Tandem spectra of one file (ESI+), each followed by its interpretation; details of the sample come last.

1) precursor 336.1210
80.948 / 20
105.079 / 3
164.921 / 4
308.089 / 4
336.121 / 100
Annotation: Composition C18H19NNaO4+; not identified further. This ion alone may not settle the call. Observed at 4.7 min.

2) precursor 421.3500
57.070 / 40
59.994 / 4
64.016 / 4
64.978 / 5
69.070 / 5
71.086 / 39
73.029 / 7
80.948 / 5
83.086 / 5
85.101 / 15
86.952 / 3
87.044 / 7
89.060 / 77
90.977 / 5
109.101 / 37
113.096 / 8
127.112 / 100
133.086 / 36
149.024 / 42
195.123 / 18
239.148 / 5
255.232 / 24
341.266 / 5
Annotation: Best ion formula, uncertain: C23H49O6+. This ion alone may not settle the call. Estimated probability 0.67. Observed at 5.6 min.
Fragment ions: 239.148: C10H23O6+; 195.123: C8H19O5+; 127.112: C8H15O+; 113.096: C7H13O+; 109.101: C8H13+; 87.044: C4H7O2+; 85.101: C6H13+; 83.086: C6H11+; 73.029: C3H5O2+; 71.086: C5H11+; 69.070: C5H9+; 57.070: C4H9+

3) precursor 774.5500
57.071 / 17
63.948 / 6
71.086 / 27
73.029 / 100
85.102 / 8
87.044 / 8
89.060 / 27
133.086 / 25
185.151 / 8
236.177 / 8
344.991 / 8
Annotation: Best ion formula, uncertain: C38H80NO14+. Estimated probability 0.54. Observed at 5.6 min.
Fragment ions: 133.086: C6H13O3+; 89.060: C4H9O2+; 87.044: C4H7O2+; 85.102: C6H13+; 73.029: C3H5O2+; 71.086: C5H11+; 57.071: C4H9+
Chance of each structure for C38H76O14 [M+NH4]+: CCCCCCCCCCCCCOCCOCCOCCOCCOCCOCCOCCOCCOCCOCCOCCOCCOC=O (in silico), p=8%; CCCCCCCCCCCCCOCCOCCOCCOCCOCCOCCOCCOCCOCCOCCOCCOCCC(=O)O, p=4%; something else, p=88%

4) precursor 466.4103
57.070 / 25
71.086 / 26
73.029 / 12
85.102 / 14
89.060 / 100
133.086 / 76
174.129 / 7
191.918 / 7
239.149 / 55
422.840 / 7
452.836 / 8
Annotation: [M+NH4]+ of C25H52O6; a weak lead is CCCCCCCCCCCCCCCOCCOCCOCCOCCOCCO or something close to it. Estimated probability 0.57. Observed at 5.8 min.
Fragment ions: 239.149: C10H23O6+; 174.129: C12H16N+; 85.102: C6H13+; 73.029: C3H5O2+; 71.086: C5H11+; 57.070: C4H9+
Chance of each structure for C25H52O6 [M+NH4]+: CCCCCCCCCCCCCCCOCCOCCOCCOCCOCCO, p=57%; something else, p=43%

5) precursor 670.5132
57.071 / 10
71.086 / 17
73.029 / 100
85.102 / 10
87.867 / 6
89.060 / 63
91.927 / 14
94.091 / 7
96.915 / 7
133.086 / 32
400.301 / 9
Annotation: C34H72NO11+; most likely C34H68O11 as [M+NH4]+. No structure assigned. Estimated probability 0.75. Observed at 5.8 min.
Fragment ions: 133.086: C6H13O3+; 89.060: C4H9O2+; 85.102: C6H13+; 73.029: C3H5O2+; 71.086: C5H11+; 57.071: C4H9+

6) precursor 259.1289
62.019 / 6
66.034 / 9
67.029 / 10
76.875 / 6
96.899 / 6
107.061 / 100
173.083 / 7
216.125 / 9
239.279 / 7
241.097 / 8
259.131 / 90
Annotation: Best ion formula, uncertain: C12H15N6O+. Estimated probability 0.78. Observed at 5.9 min.
Fragment ions: 259.131: precursor; 216.125: C11H14N5+ (HNCO lost); 173.083: C9H9N4+ (C3H6N2O lost); 107.061: C6H7N2+; 67.029: C3H3N2+; 66.034: C4H4N+

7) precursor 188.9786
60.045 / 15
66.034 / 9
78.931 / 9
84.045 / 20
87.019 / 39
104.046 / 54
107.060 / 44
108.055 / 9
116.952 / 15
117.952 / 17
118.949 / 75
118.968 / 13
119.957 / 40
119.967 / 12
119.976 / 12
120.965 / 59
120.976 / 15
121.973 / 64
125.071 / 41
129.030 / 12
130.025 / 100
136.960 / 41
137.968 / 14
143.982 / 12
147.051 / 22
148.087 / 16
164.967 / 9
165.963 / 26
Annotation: Reads as inorganic or metal-containing ion. Estimated probability 0.80. Observed at 6.0 min.

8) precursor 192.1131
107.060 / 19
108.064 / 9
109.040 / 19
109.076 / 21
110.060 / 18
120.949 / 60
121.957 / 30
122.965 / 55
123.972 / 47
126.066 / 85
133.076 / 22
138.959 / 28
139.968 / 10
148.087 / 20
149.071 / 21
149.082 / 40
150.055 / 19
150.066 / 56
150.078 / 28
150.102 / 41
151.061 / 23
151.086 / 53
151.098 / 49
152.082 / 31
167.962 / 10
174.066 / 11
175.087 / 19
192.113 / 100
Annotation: Best ion formula, uncertain: C10H14N3O+. This spectrum alone may not be enough to confirm it. Estimated probability 0.82. Observed at 6.0 min.
Fragment ions: 192.113: precursor; 175.087: C10H11N2O+ (NH3 lost); 152.082: C7H10N3O+ (C3H4 lost); 151.086: C8H11N2O+ (C2H3N lost); 150.102: C8H12N3+ (C2H2O lost); 150.066: C7H8N3O+ (C3H6 lost); 149.071: C8H9N2O+ (C2H5N lost); 148.087: C8H10N3+ (C2H4O lost); 133.076: C8H9N2+ (C2H5NO lost); 126.066: C5H8N3O+ (C5H6 lost); 110.060: C6H8NO+ (C4H6N2 lost); 109.076: C6H9N2+ (C4H5NO lost); 109.040: C5H5N2O+ (C5H9N lost); 107.060: C6H7N2+ (C4H7NO lost)

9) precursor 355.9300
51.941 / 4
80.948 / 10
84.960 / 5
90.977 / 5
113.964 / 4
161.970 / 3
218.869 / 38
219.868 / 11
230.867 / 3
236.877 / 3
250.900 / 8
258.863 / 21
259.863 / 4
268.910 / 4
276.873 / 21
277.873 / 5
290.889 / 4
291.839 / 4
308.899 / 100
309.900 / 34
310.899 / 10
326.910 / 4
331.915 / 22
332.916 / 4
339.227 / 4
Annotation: Reads as inorganic or metal-containing ion. Estimated probability 0.80. Observed at 7.7 min.

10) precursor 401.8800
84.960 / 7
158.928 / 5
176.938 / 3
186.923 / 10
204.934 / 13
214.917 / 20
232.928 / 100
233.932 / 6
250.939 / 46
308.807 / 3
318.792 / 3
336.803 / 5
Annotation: Reads as inorganic or metal-containing ion. Estimated probability 0.80. Observed at 7.8 min.

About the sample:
Mass spectrometer: Q Exactive
Run type: blank
Study: ONR MouseStudy
Keywords: Sleep Disruption
Repository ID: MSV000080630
